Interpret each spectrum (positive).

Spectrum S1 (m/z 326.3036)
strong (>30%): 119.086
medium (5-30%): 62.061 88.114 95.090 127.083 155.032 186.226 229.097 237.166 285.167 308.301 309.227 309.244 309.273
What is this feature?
Small ions: 119.086 C9H11+. Formula candidates: C20H40NO2+ (17% of fragment height). Retention time: 2.4 min.

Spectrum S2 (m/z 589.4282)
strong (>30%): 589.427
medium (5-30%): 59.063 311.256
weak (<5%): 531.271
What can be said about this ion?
Ion formula C30H62NaO9+; adduct and structure open. This ion alone may not settle the call. Retention time: 2.4 min.

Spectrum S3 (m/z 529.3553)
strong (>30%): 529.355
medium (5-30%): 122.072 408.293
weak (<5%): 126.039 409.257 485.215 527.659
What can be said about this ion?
C30H49N4O2S+; most likely C30H49N4O2S as [M]+. No structure assigned. Likely class: Diazines. Confidence 0.88. Retention time: 2.4 min.
Peak assignments: 529.355 C30H49N4O2S+ (precursor); 408.293 C24H42NO2S+ (loss of C6H7N3); 122.072 C6H8N3+
Candidates for C30H49N4O2S [M]+, with the chance of each: CCCCCCCCC=CCCCCCCCC(=O)OCCc1sc[n+](Cc2cnc(C)nc2N)c1C (in silico): 0.14; none of these: 0.86

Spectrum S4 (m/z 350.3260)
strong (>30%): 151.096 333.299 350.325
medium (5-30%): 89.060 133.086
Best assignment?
[M+NH4]+ of C19H40O4; a weak lead is 2-[2-(2-tridecoxyethoxy)ethoxy]ethanol, CCCCCCCCCCCCCOCCOCCOCCO or something close to it. Confidence 0.51. Retention time: 2.2 min.
Peak assignments: 350.325 C19H44NO4+ (precursor); 333.299 C19H41O4+ (loss of NH3); 151.096 C6H15O4+ (loss of C13H29N)
Candidates for C19H40O4 [M+NH4]+, with the chance of each: 2-[2-(2-tridecoxyethoxy)ethoxy]ethanol, CCCCCCCCCCCCCOCCOCCOCCO: 0.51; none of these: 0.49

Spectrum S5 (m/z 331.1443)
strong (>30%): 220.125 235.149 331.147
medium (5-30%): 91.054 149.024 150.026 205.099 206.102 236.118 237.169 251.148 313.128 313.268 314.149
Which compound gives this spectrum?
Small ions: 91.054 C7H7+. Retention time: 2.4 min.

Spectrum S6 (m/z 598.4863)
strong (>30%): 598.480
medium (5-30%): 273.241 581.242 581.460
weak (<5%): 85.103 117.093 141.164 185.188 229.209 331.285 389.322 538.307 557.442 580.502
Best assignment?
Neutral losses: NH3 to 581.460. Small ions: 141.164 C10H21+. Retention time: 2.3 min.

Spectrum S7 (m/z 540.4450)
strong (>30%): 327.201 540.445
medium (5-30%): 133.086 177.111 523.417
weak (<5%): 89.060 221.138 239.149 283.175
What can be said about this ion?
C28H62NO8+; most likely C28H58O8 as [M+NH4]+. No structure assigned. Confidence 0.87. Retention time: 2.4 min.
Peak assignments: 540.445 C28H62NO8+ (precursor); 327.201 C14H31O8+
Candidates for C28H58O8 [M+NH4]+, with the chance of each: CCCCCCCCCCCCCCOCCOCCOCCOCCOCCOCCOCCO: 0.26; CCCCCCCCCCCCC(C)OCCOCCOCCOCCOCCOCCOCCO (in silico): 0.06; none of these: 0.68

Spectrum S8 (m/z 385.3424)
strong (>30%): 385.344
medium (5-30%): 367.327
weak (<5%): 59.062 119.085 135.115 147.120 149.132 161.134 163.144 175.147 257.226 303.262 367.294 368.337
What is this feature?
Small ions: 163.144 C7H19N2O2+, 149.132 C11H17+, 119.085 C9H11+. Retention time: 2.3 min.

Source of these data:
Sample origin: Homo sapiens
Run details: medium: delipidated serum DMEM; time: 24 hours; genotype: scrambled control; material: cells; strain: HuH-7_Lok; method: positive mode QTOF; dose: 200 uM; treatment: BSA-oleic acid
Title: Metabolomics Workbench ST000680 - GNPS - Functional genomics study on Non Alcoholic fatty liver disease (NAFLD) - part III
